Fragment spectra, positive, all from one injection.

{"spectrumId": "F1", "precMz": 461.3613, "mass": [149.060, 177.054, 179.069, 219.103, 235.132, 401.341, 419.352, 425.340, 443.352, 461.362], "ab": [16, 29, 11, 5, 5, 8, 47, 11, 81, 100], "label": ["C9H9O2+", "C10H9O3+", "", "C13H15O3+", "", "C27H45O2+ (loss of C2H4O2)", "C27H47O3+ (loss of C2H2O)", "C29H45O2+ (loss of 2 H2O)", "C29H47O3+ (loss of H2O)", "C29H49O4+ (precursor)"]}
-> C29H49O4+; most likely C29H48O4 as [M+H]+. No structure assigned. Confidence 0.82. Elutes at 4.3 min.
Structure candidates for C29H48O4 [M+H]+, most likely first: Cc1c(O)c(C)c(C(=O)O)c2c1CCC(C)(CCCC(C)CCCC(C)CCCC(C)C)O2 (6%); Cc1c(C)c2c(c(C(=O)O)c1O)CCC(C)(CCCC(C)CCCC(C)CCCC(C)C)O2 (5%); none of these (89%)

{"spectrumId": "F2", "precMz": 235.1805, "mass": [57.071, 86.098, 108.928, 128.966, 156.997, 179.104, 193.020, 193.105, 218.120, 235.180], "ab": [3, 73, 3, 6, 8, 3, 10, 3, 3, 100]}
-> C14H23N2O+; most likely C14H22N2O as [M+H]+. No structure assigned. Elutes at 4.8 min.

{"spectrumId": "F3", "precMz": 798.5695, "mass": [184.073, 217.017, 411.048, 616.174, 657.503, 780.551, 781.074, 798.562], "ab": [20, 1, 2, 3, 1, 39, 1, 100], "label": ["C5H15NO4P+", "", "", "", "", "C44H79NO8P+ (loss of H2O)", "", "C44H81NO9P+ (precursor)"]}
-> Probably PC 36:4;O, C44H80NO9P, as [M+H]+. Confidence 0.80. Elutes at 4.2 min.

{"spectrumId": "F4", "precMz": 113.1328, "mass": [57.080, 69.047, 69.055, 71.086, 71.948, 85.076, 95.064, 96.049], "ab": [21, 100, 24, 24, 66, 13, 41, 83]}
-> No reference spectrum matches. Formula: undetermined. Neutral losses: C3H6 to 71.086. Small ions: 71.086 C5H11+. Elutes at 4.0 min.

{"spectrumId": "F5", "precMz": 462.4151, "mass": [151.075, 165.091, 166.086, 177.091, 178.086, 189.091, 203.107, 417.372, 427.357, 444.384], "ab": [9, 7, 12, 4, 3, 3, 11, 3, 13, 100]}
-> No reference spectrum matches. Candidate ion formulas, none certain: C26H56NO5+ 0.77. Top candidate: [M+NH4]+ of C26H52O5. If C26H56NO5+: peaks explained: 165.091 C10H13O2+, 151.075 C9H11O2+. Elutes at 4.4 min.

{"spectrumId": "F6", "precMz": 355.3672, "mass": [57.073, 69.072, 83.087, 97.102, 121.102, 135.117, 149.132, 303.304, 321.316, 338.342], "ab": [3, 4, 5, 4, 3, 5, 4, 14, 25, 100], "label": ["", "", "", "C7H13+", "", "C10H15+", "C11H17+", "", "", "C22H44NO+ (loss of NH3)"]}
-> Tentative composition C22H47N2O+. Confidence 0.81. Elutes at 4.4 min.

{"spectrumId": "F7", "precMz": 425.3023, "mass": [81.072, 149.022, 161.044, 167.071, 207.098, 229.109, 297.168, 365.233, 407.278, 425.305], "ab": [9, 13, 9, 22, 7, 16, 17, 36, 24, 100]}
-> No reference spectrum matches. Formula: undetermined. Elutes at 3.4 min.

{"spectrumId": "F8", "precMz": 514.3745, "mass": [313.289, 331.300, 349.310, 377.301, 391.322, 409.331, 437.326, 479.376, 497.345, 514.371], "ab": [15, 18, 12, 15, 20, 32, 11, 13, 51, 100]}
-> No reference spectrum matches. Formula: undetermined. Elutes at 3.8 min.

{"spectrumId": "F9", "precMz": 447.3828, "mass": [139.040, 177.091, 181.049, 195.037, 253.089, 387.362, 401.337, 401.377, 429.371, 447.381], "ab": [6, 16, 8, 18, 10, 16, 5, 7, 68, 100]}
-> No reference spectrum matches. Candidate ion formulas, none certain: C29H51O3+ 0.93. Top candidate: [M+H]+ of C29H50O3. If C29H51O3+: peaks explained: 429.371 C29H49O2+, 401.377 C28H49O+, 387.362 C27H47O+, 177.091 C11H13O2+, 139.040 C7H7O3+. Neutral losses: H2O to 429.371, C2H4O2 to 387.362. Elutes at 4.6 min.

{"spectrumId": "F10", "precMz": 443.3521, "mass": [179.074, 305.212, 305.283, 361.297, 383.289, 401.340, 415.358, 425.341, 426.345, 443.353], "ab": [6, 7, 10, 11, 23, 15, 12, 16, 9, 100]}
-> Tentative composition C29H47O3+. Elutes at 4.3 min.

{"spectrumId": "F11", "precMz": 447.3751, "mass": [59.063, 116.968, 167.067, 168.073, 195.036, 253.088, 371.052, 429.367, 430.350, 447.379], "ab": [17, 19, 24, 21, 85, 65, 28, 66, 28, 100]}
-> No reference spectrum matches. Formula: undetermined. Neutral losses: NH3 to 430.350, H2O to 429.367. Elutes at 3.7 min.

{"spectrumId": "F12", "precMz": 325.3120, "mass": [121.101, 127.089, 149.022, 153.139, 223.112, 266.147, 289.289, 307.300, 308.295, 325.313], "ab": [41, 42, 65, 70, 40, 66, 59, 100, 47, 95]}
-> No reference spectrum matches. Formula: undetermined. Small ions: 121.101 C9H13+. Elutes at 4.0 min.

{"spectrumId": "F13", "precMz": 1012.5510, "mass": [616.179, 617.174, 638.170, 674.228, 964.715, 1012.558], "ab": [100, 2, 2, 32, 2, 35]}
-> Tentative composition C53H84NNaO14P+. Confidence 0.66. Elutes at 4.3 min.
Structure candidates for C53H84NO14P [M+Na]+, most likely first: Ridaforolimus, COC1CC2CCC(C)C(O)(O2)C(=O)C(=O)N2CCCCC2C(=O)OC(C(C)CC2CCC(OP(C)(C)=O)C(OC)C2)CC(=O)C(C)C=C(C)C(O)C(OC)C(=O)C(C)CC(C)C=CC=CC=C1C (50%); none of these (50%)

{"spectrumId": "F14", "precMz": 423.3441, "mass": [81.072, 149.023, 149.132, 165.091, 191.106, 205.122, 363.257, 363.325, 379.358, 405.335], "ab": [16, 26, 15, 100, 19, 31, 48, 22, 27, 32], "label": ["", "", "C11H17+", "C10H13O2+", "C12H15O2+", "C13H17O2+", "", "C24H43O2+ (loss of C2H4O2)", "C25H47O2+ (loss of CO2)", "C26H45O3+ (loss of H2O)"]}
-> Tentative composition C26H47O4+. This scan alone may not settle the call. Confidence 0.71. Elutes at 3.9 min.

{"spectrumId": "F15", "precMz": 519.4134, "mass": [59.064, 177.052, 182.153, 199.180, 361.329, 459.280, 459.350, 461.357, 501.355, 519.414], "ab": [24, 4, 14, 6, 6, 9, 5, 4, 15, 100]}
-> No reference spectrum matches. Formula: undetermined. Elutes at 4.4 min.

{"spectrumId": "F16", "precMz": 553.3908, "mass": [217.085, 221.080, 235.097, 273.149, 275.128, 293.139, 427.286, 465.337, 485.327, 553.389], "ab": [16, 8, 7, 14, 11, 95, 26, 43, 33, 100], "label": ["C13H13O3+", "C12H13O4+", "C13H15O4+", "C17H21O3+", "C16H19O4+", "C16H21O5+", "C27H39O4+ (loss of C8H14O)", "C31H45O3+ (loss of C4H8O2)", "C30H45O5+ (loss of C5H8)", "C35H53O5+ (precursor)"]}
-> Tentatively CC(C)=CCCC1(C)C(CC=C(C)C)CC2(CC=C(C)C)C(=O)C1(C(=O)C(C)C)C(=O)C1=C2OC(C(C)(C)O)C1 or a related isomer (C35H52O5, [M+H]+). Confidence 0.51. Elutes at 3.5 min.
Structure candidates for C35H52O5 [M+H]+, most likely first: CC(C)=CCCC1(C)C(CC=C(C)C)CC2(CC=C(C)C)C(=O)C(C(=O)C(C)C)=C3OC(C(C)(C)O)CC31C2=O (10%); 8-Hydroxyhyperforin 8,1-hemiacetal, CC(C)=CCCC1(C)C(CC=C(C)C)CC2(CC=C(C)C)C(=O)C3(CC=C(C)C)OC2(O)C1(C(=O)C(C)C)C3=O (6%); CC(C)=CCCC1(C)C(CC=C(C)C)CC2(CC=C(C)C)C(=O)C3=C(OC(C)(C)C(O)C3)C1(C(=O)C(C)C)C2=O (5%); CC(C)=CCCC1(C)C(CC=C(C)C)CC2(CC=C(C)C)C(=O)C1(C(=O)C(C)C)C(=O)C1=C2OC(C(C)(C)O)C1 (5%); furohyperforin, CC(C)=CCCC1(C)C(CC=C(C)C)CC23CC(C(C)(C)O)OC2=C(CC=C(C)C)C(=O)C1(C(=O)C(C)C)C3=O (5%); none of these (69%)

{"spectrumId": "F17", "precMz": 568.4786, "mass": [89.061, 133.086, 177.112, 284.295, 285.299, 327.204, 510.300, 550.379, 551.451, 568.477], "ab": [3, 6, 4, 4, 7, 4, 9, 4, 41, 100], "label": ["", "", "", "C18H38NO+", "", "C14H31O8+", "", "", "C30H63O8+ (loss of NH3)", "C30H66NO8+ (precursor)"]}
-> Tentative composition C30H66NO8+. The call may need more than this one scan. Confidence 0.76. Elutes at 3.4 min.
Structure candidates for C30H62O8 [M+NH4]+, most likely first: CCCCCCCCCCCCCCCCOCCOCCOCCOCCOCCOCCOCCO (34%); none of these (66%)

{"spectrumId": "F18", "precMz": 800.5792, "mass": [184.073, 341.305, 559.437, 641.512, 659.526, 682.444, 700.451, 764.521, 782.567, 800.576], "ab": [13, 1, 2, 4, 1, 3, 1, 1, 16, 100], "label": ["C5H15NO4P+", "C21H41O3+", "C35H59O5+", "", "C41H71O6+ (loss of C3H12NO3P)", "", "", "", "C44H81NO8P+ (loss of H2O)", "C44H83NO9P+ (precursor)"]}
-> Tentatively the lipid PC 36:3;O (C44H82NO9P, [M+H]+). Confidence 0.57. Elutes at 4.8 min.

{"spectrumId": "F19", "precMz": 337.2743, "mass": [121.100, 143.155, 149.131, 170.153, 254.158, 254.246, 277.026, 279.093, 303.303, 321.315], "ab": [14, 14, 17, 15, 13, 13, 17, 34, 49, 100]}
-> Tentative composition C21H37O3+. Some main peaks are unassigned, so the spectrum may be mixed. Elutes at 4.4 min.

{"spectrumId": "F20", "precMz": 444.3850, "mass": [151.076, 165.092, 166.086, 177.092, 178.088, 203.107, 409.369, 426.343, 427.357, 444.383], "ab": [8, 10, 11, 4, 3, 4, 5, 5, 14, 100], "label": ["C9H11O2+", "", "C9H12NO2+", "C11H13O2+", "", "C13H15O2+", "C29H47N+•", "", "C29H47O2+ (loss of NH3)", "C29H50NO2+ (precursor)"]}
-> Tentative composition C29H50NO2+. Confidence 0.54. Elutes at 4.2 min.

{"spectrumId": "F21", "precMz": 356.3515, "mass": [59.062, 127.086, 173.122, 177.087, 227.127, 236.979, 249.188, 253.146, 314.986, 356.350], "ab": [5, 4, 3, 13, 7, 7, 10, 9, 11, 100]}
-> Tentative composition C22H46NO2+. This scan alone may not settle the call. Elutes at 4.3 min.

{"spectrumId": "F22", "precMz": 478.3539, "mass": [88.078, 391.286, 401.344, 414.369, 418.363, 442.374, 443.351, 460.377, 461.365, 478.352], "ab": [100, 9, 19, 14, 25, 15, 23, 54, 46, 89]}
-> Tentative composition C28H48NO5+. Elutes at 4.0 min.

{"spectrumId": "F23", "precMz": 552.4822, "mass": [89.061, 133.086, 177.113, 283.176, 338.341, 341.338, 491.423, 534.278, 535.457, 552.483], "ab": [4, 8, 3, 6, 4, 3, 3, 15, 71, 100], "label": ["", "", "", "C12H27O7+", "", "", "", "", "C30H63O7+ (loss of NH3)", "C30H66NO7+ (precursor)"]}
-> Tentative composition C30H66NO7+. Confidence 0.59. Elutes at 4.4 min.
Structure candidates for C30H62O7 [M+NH4]+, most likely first: CCCCCCCCCCCCCCCCCCOCCOCCOCCOCCOCCOCCO (15%); CCCCCCCCCCOCCOCCOCCOCCOCCOCCOCCCCCCCC (9%); CCCCCCCCCCCCOCCOCCOCCOCCOCCOCCOCCCCCC (3%); none of these (73%)

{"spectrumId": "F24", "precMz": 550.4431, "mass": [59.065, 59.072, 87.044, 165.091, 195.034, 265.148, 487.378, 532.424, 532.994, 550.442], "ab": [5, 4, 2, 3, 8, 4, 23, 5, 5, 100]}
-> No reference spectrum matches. Formula: undetermined. Small ions: 87.044 C4H7O2+. Elutes at 4.7 min.

{"spectrumId": "F25", "precMz": 818.5847, "mass": [184.073, 633.504, 635.471, 678.486, 759.457, 800.451, 800.499, 800.577, 816.004, 818.587], "ab": [13, 1, 1, 1, 1, 1, 1, 17, 1, 100], "label": ["C5H15NO4P+", "", "", "", "", "", "", "C44H83NO9P+ (loss of H2O)", "", "C44H85NO10P+ (precursor)"]}
-> C44H85NO10P+; most likely C44H84NO10P as [M+H]+. No structure assigned. Confidence 0.78. Elutes at 4.2 min.

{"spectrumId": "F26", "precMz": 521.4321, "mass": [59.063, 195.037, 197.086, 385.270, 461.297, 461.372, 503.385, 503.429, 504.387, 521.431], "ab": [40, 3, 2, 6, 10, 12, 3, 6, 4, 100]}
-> Tentative composition C31H57N2O4+. Another ion of the same compound would help confirm this. Elutes at 4.8 min.

{"spectrumId": "F27", "precMz": 478.3864, "mass": [140.071, 152.071, 401.343, 415.357, 418.367, 442.367, 443.351, 460.378, 461.364, 478.389], "ab": [2, 4, 10, 7, 17, 5, 3, 100, 2, 89], "label": ["", "C8H10NO2+", "C27H45O2+ (loss of C2H7NO2)", "C28H47O2+ (loss of CH5NO2)", "C27H48NO2+ (loss of C2H4O2)", "C29H48NO2+ (loss of 2 H2O)", "", "C29H50NO3+ (loss of H2O)", "", "C29H52NO4+ (precursor)"]}
-> Tentative composition C29H52NO4+. Confidence 0.74. Elutes at 3.7 min.

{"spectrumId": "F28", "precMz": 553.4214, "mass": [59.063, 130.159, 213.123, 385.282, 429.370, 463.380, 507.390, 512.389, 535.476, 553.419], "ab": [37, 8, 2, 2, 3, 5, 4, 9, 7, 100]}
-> The ion is C31H57N2O6+. Another ion of the same compound would help confirm this. Elutes at 4.8 min.

{"spectrumId": "F29", "precMz": 505.3900, "mass": [59.064, 181.049, 195.035, 417.372, 427.352, 445.368, 447.351, 463.377, 487.387, 505.391], "ab": [13, 3, 4, 8, 6, 19, 7, 3, 4, 100], "label": ["", "C9H9O4+", "", "C28H49O2+ (loss of C3H4O3)", "", "C29H49O3+ (loss of C2H4O2)", "", "C29H51O4+ (loss of C2H2O)", "", "C31H53O5+ (precursor)"]}
-> Tentative composition C31H53O5+. Confidence 0.85. Elutes at 4.6 min.

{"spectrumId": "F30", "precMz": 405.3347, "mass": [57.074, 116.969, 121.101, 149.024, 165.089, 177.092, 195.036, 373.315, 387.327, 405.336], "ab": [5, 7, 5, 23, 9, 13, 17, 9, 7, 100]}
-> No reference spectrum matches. Formula: undetermined. Small ions: 121.101 C9H13+. Elutes at 4.8 min.

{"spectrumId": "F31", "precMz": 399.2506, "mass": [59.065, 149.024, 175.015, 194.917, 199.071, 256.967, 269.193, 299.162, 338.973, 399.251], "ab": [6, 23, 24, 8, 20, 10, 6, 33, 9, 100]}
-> Tentatively Tri(butoxyethyl)phosphate, CCCCOCCOP(=O)(OCCOCCCC)OCCOCCCC or a related isomer (C18H39O7P, [M+H]+). Elutes at 3.6 min.

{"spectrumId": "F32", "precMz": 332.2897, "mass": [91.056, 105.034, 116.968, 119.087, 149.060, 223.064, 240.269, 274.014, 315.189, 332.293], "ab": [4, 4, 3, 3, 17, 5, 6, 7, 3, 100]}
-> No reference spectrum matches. Formula: undetermined. Small ions: 119.087 C9H11+. Elutes at 3.4 min.

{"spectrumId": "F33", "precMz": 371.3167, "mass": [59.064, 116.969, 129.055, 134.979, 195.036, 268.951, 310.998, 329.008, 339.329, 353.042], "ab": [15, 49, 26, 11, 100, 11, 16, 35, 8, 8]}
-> Tentative composition C22H43O4+. The call may need more than this one scan. Some main peaks are unassigned, so the spectrum may be mixed. Elutes at 3.5 min.

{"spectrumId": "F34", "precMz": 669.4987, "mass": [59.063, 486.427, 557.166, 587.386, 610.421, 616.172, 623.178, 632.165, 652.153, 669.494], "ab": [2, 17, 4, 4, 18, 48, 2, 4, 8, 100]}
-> Tentative composition C35H71N2NaO6P+. Another ion of the same compound would help confirm this. Elutes at 4.3 min.

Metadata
Species: Homo sapiens
Study design: Lipidomics of subcutaneous white adipose tissue biopsies from patients carrying different hormone-sensitive lipase (HSL) variants. The design compares wild type, heterozygous and knockout HSL carriers.
Method: QTOF positive mode
Material: white subcutaneous adipose tissue
Data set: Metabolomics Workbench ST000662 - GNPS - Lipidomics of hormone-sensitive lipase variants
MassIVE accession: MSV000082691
